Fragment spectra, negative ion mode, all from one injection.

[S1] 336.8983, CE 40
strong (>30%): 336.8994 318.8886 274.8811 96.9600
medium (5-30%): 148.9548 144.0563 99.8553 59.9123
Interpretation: Losses from the precursor: H2O to 318.8886. Formula: undetermined. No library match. RT 0.3 min.

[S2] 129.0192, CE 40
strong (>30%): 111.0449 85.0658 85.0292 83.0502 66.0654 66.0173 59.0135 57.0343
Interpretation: The ion is C5H5O4-. This scan alone may not settle the call. The spectrum may be mixed. RT 0.3 min.

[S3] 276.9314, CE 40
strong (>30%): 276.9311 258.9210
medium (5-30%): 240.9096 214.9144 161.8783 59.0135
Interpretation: Losses from the precursor: H2O to 258.9210, 2 H2O to 240.9096. Formula: undetermined. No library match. RT 0.3 min.

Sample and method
Acquired on: Thermo Q Exactive HF-X Orbitrap
Run type: pooled QC
Method: data-dependent MS/MS, negative mode
Run details: material: Brain; chromatography: HILIC; SeQuant ZIC- pHILIC (150 x 2.1mm,5um)
Study: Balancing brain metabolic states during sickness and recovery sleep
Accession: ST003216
